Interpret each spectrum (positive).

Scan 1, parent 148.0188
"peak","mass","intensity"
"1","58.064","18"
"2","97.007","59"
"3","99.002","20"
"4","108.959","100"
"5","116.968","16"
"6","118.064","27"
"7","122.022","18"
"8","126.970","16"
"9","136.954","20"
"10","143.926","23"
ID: No confident match or formula. Retention time: 27 s.

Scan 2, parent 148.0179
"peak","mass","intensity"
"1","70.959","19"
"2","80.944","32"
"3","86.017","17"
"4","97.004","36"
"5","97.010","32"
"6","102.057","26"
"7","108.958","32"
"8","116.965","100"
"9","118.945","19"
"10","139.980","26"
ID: Ion formula probably C11H2N+. Possibly formed in the source. Much of the strong signal is not assigned to this ion. Retention time: 304 s.

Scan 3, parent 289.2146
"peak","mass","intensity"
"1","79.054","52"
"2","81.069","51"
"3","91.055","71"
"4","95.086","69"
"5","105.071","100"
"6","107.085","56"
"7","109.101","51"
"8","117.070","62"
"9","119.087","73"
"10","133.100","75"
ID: Peaks explained: 133.100 C10H13+, 105.071 C8H9+, 95.086 C7H11+, 91.055 C7H7+. Ion formula probably C19H29O2+. Retention time: 582 s.

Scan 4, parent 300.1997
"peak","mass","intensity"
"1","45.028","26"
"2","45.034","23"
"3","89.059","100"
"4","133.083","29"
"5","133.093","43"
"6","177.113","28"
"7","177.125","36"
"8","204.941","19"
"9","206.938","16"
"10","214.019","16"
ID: Small ions: 45.034 C2H5O+. Retention time: 147 s.

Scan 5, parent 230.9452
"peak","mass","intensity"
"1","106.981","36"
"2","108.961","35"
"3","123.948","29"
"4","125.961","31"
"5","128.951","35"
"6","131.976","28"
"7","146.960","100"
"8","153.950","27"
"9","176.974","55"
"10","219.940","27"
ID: Reads as inorganic or metal-containing ion. Retention time: 67 s.

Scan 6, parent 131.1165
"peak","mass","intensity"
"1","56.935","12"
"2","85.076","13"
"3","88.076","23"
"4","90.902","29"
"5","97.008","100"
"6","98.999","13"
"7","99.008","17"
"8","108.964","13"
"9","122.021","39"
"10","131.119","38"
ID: Small ions: 88.076 C4H10NO+, 85.076 C4H9N2+. Retention time: 209 s.

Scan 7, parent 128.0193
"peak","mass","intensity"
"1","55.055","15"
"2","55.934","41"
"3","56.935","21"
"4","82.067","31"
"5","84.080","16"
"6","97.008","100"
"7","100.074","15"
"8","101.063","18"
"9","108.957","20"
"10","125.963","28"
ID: No confident match or formula. Retention time: 148 s.

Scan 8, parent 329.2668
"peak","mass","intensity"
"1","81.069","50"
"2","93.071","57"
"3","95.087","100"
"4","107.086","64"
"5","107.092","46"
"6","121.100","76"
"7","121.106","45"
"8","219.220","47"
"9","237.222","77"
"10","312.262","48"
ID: Main product ions: 237.222 C16H29O+, 107.086 C8H11+, 93.071 C7H9+, 81.069 C6H9+. Ion formula probably C19H37O4+. Retention time: 539 s.

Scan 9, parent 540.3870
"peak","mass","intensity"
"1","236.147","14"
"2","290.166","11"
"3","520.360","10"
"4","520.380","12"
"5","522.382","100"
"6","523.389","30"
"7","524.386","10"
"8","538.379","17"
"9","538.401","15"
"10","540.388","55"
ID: Mass differences fit HF to 520.380. Ranked ion formulas (unconfirmed): C30H54NO7+ (49% of fragment height). Retention time: 515 s.

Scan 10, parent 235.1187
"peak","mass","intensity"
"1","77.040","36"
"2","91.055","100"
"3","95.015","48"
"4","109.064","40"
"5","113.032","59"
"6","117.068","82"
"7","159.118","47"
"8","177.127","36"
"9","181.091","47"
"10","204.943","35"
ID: Not annotated. Retention time: 434 s.

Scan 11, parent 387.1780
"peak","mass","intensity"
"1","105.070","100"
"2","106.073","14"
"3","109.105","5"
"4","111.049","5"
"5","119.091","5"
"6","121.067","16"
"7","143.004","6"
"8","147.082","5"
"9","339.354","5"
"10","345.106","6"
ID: Likely formula C22H26O6 ([M+H]+, ion C22H27O6+). Retention time: 522 s.
Possible structures for C22H26O6 [M+H]+ (probability): Cc1ccc(C2OC3COC(c4ccc(C)cc4)OC3C(C(O)CO)O2)cc1 43%; Cc1cccc(C2OC3COC(c4cccc(C)c4)OC3C(C(O)CO)O2)c1 7%; Cc1ccc(C2OC3COC(c4ccccc4C)OC3C(C(O)CO)O2)cc1 3%; not listed 47%

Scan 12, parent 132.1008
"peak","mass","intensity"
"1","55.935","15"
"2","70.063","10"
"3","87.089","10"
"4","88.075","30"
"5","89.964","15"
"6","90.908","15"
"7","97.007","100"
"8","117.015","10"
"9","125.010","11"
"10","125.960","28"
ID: Ion formula probably C6H14NO2+. This scan alone may not settle the call. Much of the strong signal is not assigned to this ion. Retention time: 268 s.

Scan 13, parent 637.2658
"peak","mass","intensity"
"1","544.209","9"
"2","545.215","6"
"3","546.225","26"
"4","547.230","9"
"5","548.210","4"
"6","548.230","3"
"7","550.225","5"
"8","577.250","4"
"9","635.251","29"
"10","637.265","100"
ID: Ion formula probably C35H41O11+. This spectrum alone may not be enough to confirm it. Retention time: 649 s.
Possible structures for C35H40O11 [M+H]+ (probability): chloramultilide D, CC=C(C)C(=O)OCC1(O)C2CC2C2(C)C3CC4(O)C5=C(C6=C(C)C(=O)OC6(O)C(O)C5(C)C5CC54)C34OC(=O)C(CO)=C4CC12 10%; not listed 90%

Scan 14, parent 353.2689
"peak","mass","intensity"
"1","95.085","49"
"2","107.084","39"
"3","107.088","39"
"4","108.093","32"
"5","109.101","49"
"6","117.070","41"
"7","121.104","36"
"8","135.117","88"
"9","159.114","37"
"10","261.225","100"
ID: Fragments: 135.117 C10H15+, 117.070 C9H9+, 109.101 C8H13+, 95.085 C7H11+. The ion is C21H37O4+. Much of the strong signal is not assigned to this ion. Retention time: 538 s.

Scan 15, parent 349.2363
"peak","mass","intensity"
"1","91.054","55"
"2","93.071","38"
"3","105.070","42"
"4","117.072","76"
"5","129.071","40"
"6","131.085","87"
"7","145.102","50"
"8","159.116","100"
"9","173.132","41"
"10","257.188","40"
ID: Peaks explained: 145.102 C11H13+, 131.085 C10H11+, 91.054 C7H7+. The ion is C21H33O4+. Retention time: 498 s.

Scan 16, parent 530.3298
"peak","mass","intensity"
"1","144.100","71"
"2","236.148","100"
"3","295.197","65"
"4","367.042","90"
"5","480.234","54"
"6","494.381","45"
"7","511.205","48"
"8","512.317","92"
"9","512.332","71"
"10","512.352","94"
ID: Unknown. Retention time: 449 s.

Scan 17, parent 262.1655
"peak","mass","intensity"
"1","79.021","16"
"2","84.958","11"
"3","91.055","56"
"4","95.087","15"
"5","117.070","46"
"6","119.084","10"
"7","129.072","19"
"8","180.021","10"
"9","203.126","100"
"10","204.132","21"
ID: No annotation. Retention time: 496 s.

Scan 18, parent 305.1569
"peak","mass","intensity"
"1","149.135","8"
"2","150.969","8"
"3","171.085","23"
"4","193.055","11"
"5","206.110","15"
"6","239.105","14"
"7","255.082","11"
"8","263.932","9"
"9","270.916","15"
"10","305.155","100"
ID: Unassigned. Retention time: 144 s.

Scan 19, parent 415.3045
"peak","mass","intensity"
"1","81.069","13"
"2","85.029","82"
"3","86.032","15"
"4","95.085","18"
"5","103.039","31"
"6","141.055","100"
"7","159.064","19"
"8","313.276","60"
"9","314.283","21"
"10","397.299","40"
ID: Main product ions: 159.064 C7H11O4+, 141.055 C7H9O3+, 103.039 C4H7O3+, 85.029 C4H5O2+. Ion formula probably C23H43O6+. Retention time: 642 s.

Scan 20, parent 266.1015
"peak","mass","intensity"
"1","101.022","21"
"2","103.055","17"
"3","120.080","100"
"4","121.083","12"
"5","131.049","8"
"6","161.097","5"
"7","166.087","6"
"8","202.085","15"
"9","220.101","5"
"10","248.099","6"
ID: Mass differences fit CH2O2 + H2O to 202.085. Likely formula C13H15NO5 ([M+H]+, ion C13H16NO5+). Likely class: Carboxylic acids and derivatives. This scan alone may not settle the call. Retention time: 360 s.
Possible structures for C13H15NO5 [M+H]+ (probability): N-succinyl-phenylalanine, O=C(O)CCC(=O)NC(Cc1ccccc1)C(=O)O 31%; CC(C(=O)O)C(=O)NC(Cc1ccccc1)C(=O)O 3%; not listed 66%

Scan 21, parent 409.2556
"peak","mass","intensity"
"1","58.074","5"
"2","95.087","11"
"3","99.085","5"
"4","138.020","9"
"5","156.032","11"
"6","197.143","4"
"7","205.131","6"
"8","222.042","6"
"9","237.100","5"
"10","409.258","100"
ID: The ion is C21H38NaO6+. This ion alone may not settle the call. Retention time: 615 s.

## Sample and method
Source: Dictyotales
Instrument: UHPLC-ESI-MS qTof
Preparation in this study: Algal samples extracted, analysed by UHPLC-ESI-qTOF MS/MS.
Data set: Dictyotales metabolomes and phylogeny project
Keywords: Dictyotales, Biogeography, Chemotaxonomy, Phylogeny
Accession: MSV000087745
